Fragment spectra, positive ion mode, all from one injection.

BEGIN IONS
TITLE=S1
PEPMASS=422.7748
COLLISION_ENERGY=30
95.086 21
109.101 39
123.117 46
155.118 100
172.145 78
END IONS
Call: Fragments with one fitting formula: 155.118 C8H15N2O+, 123.117 C9H15+, 109.101 C8H13+. Formula: undetermined. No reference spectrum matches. The spectrum may be mixed. Retention time: 223 s.

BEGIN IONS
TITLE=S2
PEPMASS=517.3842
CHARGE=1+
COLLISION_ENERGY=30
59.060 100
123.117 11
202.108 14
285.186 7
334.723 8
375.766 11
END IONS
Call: Best ion formula, uncertain: C27H53N2O7+. This ion alone may not settle the call. Retention time: 224 s.
Fragment ions: 59.060: C2H7N2+; 123.117: C9H15+; 202.108: C9H16NO4+

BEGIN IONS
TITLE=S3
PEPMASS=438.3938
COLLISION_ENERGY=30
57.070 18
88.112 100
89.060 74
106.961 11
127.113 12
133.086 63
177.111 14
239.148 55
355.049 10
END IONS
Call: Fragments with one fitting formula: 133.086 C6H13O3+, 89.060 C4H9O2+, 88.112 C5H14N+, 57.070 C4H9+. Formula: undetermined. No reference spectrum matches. The spectrum may be mixed. Retention time: 223 s.

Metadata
Organism: Caenorhabditis elegans
Instrument: Thermo Orbitrap ID-X Tribrid
Method: positive mode lipidomics, C18
Medium: NGM plates with OP50, 51 mM NaCl
Material: whole worms (day 1 adults)
Genotype: wild type
Time: day 1 adult
Sample metadata: sample source: C.Elegans tissue
Title: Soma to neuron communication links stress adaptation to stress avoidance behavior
